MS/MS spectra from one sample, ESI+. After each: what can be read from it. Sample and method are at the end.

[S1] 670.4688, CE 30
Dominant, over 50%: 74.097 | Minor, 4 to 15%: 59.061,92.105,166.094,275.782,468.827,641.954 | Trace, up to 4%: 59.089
Small ions: 74.097 C4H12N+, 59.061 C2H7N2+. Observed at 2.4 min.

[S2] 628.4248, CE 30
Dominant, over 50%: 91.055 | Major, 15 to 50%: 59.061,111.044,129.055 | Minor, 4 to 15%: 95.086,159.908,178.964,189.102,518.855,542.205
Small ions: 111.044 C6H7O2+, 95.086 C7H11+, 91.055 C7H7+, 59.061 C2H7N2+. Observed at 2.4 min.

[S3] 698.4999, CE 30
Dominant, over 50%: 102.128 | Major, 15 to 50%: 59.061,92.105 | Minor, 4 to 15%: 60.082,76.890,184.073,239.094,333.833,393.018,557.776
Small ions: 102.128 C6H16N+, 60.082 C3H10N+, 59.061 C2H7N2+. Observed at 2.4 min.

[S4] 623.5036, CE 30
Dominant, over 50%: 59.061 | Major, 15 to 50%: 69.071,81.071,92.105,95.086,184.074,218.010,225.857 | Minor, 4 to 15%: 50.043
Best ion formula, uncertain: C39H68NaO4+. Another ion of the same compound would help confirm this. Some main peaks are unassigned, so the spectrum may be mixed. Observed at 2.4 min.

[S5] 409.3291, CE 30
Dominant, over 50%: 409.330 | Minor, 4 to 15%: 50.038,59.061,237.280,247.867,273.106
Composition C23H46NaO4+; not identified further. Another ion of the same compound would help confirm this. Observed at 2.4 min.

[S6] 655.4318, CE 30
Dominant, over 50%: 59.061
Best ion formula, uncertain: C38H59N2O7+. Another ion of the same compound would help confirm this. Confidence 0.87. Observed at 2.4 min.
Assigned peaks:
59.061 C2H7N2+

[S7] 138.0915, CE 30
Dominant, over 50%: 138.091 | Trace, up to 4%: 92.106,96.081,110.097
Composition C8H12NO+; not identified further. This scan alone may not settle the call. Confidence 0.96. Observed at 2.4 min.
Assigned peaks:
96.081 C6H10N+
110.097 C7H12N+
138.091 C8H12NO+ (precursor)

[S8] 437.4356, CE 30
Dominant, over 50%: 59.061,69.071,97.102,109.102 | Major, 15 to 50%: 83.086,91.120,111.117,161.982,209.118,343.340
Small ions: 111.117 C8H15+, 109.102 C8H13+, 97.102 C7H13+, 83.086 C6H11+, 69.071 C5H9+, 59.061 C2H7N2+. The spectrum may be mixed. Observed at 2.4 min.

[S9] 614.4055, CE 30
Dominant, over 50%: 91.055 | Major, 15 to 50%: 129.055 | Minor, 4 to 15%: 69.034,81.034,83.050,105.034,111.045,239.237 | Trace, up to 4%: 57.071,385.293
Likely formula C36H52O7 ([M+NH4]+, ion C36H56NO7+). Confidence 0.85. Observed at 2.4 min.
Assigned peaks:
69.034 C4H5O+
81.034 C5H5O+
83.050 C5H7O+
91.055 C7H7+
105.034 C7H5O+
111.045 C6H7O2+
129.055 C6H9O3+

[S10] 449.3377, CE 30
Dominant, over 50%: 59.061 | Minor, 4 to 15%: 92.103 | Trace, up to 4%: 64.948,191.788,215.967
Best ion formula, uncertain: C26H45N2O4+. Confidence 0.50. Observed at 2.4 min.
Assigned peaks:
59.061 C2H7N2+

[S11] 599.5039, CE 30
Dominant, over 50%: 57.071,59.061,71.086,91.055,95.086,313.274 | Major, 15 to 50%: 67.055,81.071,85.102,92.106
Best ion formula, uncertain: C39H67O4+. Confidence 0.60. Observed at 2.4 min.
Assigned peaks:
57.071 C4H9+
67.055 C5H7+
71.086 C5H11+
81.071 C6H9+
85.102 C6H13+
91.055 C7H7+
95.086 C7H11+

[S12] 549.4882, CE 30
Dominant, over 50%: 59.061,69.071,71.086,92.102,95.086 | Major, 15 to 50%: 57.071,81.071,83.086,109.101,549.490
Best ion formula, uncertain: C35H65O4+. The call may need more than this one scan. Confidence 0.80. Observed at 2.4 min.
Assigned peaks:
57.071 C4H9+
69.071 C5H9+
71.086 C5H11+
81.071 C6H9+
83.086 C6H11+
95.086 C7H11+
109.101 C8H13+
549.490 C35H65O4+ (precursor)

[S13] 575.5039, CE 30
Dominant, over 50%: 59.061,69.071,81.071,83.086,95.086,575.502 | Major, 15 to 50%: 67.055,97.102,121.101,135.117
Small ions: 135.117 C10H15+, 121.101 C9H13+, 97.102 C7H13+, 95.086 C7H11+, 83.086 C6H11+, 81.071 C6H9+, 69.071 C5H9+, 67.055 C5H7+. Observed at 2.4 min.

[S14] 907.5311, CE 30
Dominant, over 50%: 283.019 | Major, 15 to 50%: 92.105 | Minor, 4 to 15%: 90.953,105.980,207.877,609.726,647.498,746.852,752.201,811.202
Composition C47H81NaO13P+; not identified further. Another ion of the same compound would help confirm this. Observed at 2.4 min.

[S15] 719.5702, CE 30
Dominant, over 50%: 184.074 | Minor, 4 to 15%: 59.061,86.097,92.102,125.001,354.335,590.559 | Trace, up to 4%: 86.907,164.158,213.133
Likely formula C39H79N2O7P ([M+H]+, ion C39H80N2O7P+). Confidence 0.88. Observed at 2.4 min.
Assigned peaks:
59.061 C2H7N2+
86.097 C5H12N+
125.001 C2H6O4P+
184.074 C5H15NO4P+

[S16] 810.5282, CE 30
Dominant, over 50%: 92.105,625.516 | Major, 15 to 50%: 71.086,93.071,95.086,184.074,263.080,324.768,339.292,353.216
Probably PS 38:5, C44H76NO10P, as [M+H]+. Confidence 0.72. Observed at 2.5 min.
Assigned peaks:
71.086 C5H11+
93.071 C7H9+
95.086 C7H11+
184.074 C5H15NO4P+
263.080 C13H13NO5+•
339.292 C21H39O3+
353.216 C26H27N+•

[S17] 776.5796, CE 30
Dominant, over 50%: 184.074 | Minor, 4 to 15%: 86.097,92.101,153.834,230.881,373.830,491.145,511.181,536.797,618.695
A weak lead: PC 34:1;O, C42H82NO9P, [M+H]+. Confidence 0.51. Observed at 2.5 min.
Assigned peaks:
86.097 C5H12N+
184.074 C5H15NO4P+

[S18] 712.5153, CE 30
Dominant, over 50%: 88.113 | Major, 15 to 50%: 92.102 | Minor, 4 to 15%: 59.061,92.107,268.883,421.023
Ranked ion formulas (unconfirmed): C43H70NO7+ (score 0.23, explains 43%). Small ions: 88.113 C5H14N+. Observed at 2.5 min.

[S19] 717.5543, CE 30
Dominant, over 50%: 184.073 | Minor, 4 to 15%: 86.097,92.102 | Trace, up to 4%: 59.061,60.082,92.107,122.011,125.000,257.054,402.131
Best ion formula, uncertain: C39H78N2O7P+. Observed at 2.5 min.
Assigned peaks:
86.097 C5H12N+
184.073 C5H15NO4P+

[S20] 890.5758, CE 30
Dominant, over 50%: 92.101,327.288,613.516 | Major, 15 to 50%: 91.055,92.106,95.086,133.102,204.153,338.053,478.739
Best ion formula, uncertain: C46H85NO13P+. Observed at 2.5 min.

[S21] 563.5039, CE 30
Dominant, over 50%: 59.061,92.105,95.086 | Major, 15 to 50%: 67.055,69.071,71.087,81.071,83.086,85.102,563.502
Small ions: 95.086 C7H11+, 85.102 C6H13+, 83.086 C6H11+, 81.071 C6H9+, 69.071 C5H9+, 67.055 C5H7+, 59.061 C2H7N2+. Observed at 2.5 min.

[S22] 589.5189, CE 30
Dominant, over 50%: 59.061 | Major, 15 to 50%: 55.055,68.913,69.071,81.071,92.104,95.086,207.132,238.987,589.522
Small ions: 95.086 C7H11+, 81.071 C6H9+, 69.071 C5H9+, 59.061 C2H7N2+, 55.055 C4H7+. Observed at 2.5 min.

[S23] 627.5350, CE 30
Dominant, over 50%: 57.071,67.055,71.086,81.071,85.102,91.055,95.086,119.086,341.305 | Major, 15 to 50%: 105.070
Best ion formula, uncertain: C41H71O4+. Confidence 0.51. Observed at 2.5 min.
Assigned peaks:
57.071 C4H9+
67.055 C5H7+
71.086 C5H11+
81.071 C6H9+
85.102 C6H13+
91.055 C7H7+
95.086 C7H11+
105.070 C8H9+
119.086 C9H11+

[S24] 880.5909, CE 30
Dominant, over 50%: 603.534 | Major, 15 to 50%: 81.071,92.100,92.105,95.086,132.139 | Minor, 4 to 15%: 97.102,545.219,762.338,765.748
Best ion formula, uncertain: C45H87NO13P+. Observed at 2.5 min.

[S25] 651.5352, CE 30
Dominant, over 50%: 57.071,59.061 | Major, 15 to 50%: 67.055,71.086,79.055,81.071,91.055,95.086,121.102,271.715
Best ion formula, uncertain: C43H71O4+. The call may need more than this one scan. Confidence 0.75. Observed at 2.5 min.
Assigned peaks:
57.071 C4H9+
67.055 C5H7+
71.086 C5H11+
79.055 C6H7+
81.071 C6H9+
91.055 C7H7+
95.086 C7H11+
121.102 C9H13+

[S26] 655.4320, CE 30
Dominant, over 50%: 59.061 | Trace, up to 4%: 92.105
Best ion formula, uncertain: C38H59N2O7+. Another ion of the same compound would help confirm this. Confidence 0.88. Observed at 2.5 min.
Assigned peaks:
59.061 C2H7N2+

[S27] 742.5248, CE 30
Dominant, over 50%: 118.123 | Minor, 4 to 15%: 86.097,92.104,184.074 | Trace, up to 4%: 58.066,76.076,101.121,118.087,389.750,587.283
Ranked ion formulas (unconfirmed): C44H72NO8+ (score 0.68, explains 73%); C37H77NO11P+ (score 0.28, explains 73%). If right, neutral C44H71NO8, [M+H]+. Under C44H72NO8+: fragment formulas: 118.123 C6H16NO+, 86.097 C5H12N+. Observed at 2.6 min.

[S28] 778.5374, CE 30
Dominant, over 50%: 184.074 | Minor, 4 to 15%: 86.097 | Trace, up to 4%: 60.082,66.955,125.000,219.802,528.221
Composition C42H78NNaO8P+; not identified further. Another ion of the same compound would help confirm this. Confidence 0.94. Observed at 2.6 min.
Assigned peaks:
86.097 C5H12N+

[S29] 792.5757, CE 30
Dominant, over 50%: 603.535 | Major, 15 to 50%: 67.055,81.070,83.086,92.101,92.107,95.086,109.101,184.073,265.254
Composition C42H83NO10P+; not identified further. Confidence 0.99. Observed at 2.6 min.
Assigned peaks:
67.055 C5H7+
81.070 C6H9+
83.086 C6H11+
95.086 C7H11+
109.101 C8H13+
184.073 C9H12O4+•
265.254 C18H33O+

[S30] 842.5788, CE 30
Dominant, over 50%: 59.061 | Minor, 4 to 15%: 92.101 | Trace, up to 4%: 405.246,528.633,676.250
Best ion formula, uncertain: C50H76N5O6+. Another ion of the same compound would help confirm this. Confidence 0.62. Observed at 2.6 min.
Assigned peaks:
59.061 C2H7N2+

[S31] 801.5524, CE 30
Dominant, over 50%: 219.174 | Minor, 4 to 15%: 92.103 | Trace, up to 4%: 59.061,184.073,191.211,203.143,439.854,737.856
Likely Irganox 3114, CC(C)(C)c1cc(Cn2c(=O)n(Cc3cc(C(C)(C)C)c(O)c(C(C)(C)C)c3)c(=O)n(Cc3cc(C(C)(C)C)c(O)c(C(C)(C)C)c3)c2=O)cc(C(C)(C)C)c1O (C48H69N3O6, [M+NH4]+). This scan alone may not settle the call. Confidence 0.76. Observed at 2.6 min.
Candidates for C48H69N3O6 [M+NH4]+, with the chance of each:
Irganox 3114, CC(C)(C)c1cc(Cn2c(=O)n(Cc3cc(C(C)(C)C)c(O)c(C(C)(C)C)c3)c(=O)n(Cc3cc(C(C)(C)C)c(O)c(C(C)(C)C)c3)c2=O)cc(C(C)(C)C)c1O, p=0.76
not listed, p=0.24
Assigned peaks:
219.174 C13H21N3+•

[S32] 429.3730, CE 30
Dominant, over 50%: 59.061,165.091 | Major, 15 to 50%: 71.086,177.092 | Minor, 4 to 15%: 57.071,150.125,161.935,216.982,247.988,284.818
Best ion formula, uncertain: C29H49O2+. Confidence 0.80. Observed at 2.6 min.
Assigned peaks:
57.071 C4H9+
71.086 C5H11+
165.091 C10H13O2+
177.092 C11H13O2+

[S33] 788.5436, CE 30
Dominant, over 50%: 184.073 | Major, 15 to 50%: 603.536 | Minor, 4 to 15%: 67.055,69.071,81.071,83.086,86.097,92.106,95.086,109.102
Likely formula C42H78NO10P ([M+H]+, ion C42H79NO10P+). Confidence 0.95. Observed at 2.6 min.
Assigned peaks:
67.055 C5H7+
69.071 C5H9+
81.071 C6H9+
83.086 C6H11+
86.097 C5H12N+
95.086 C7H11+
109.102 C8H13+
184.073 C5H15NO4P+
603.536 C39H71O4+

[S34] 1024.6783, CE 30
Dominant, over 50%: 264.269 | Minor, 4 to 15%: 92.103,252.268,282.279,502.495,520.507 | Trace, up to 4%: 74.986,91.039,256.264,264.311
Composition C52H98NO18+; not identified further. This scan alone may not settle the call. Observed at 2.6 min.

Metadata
Sample origin: Homo sapiens
Acquired on: Thermo Q Exactive Orbitrap
Extract: methanol
Strain: A375
Material: melanoma cells
Method: positive ion mode, C18 reversed phase
This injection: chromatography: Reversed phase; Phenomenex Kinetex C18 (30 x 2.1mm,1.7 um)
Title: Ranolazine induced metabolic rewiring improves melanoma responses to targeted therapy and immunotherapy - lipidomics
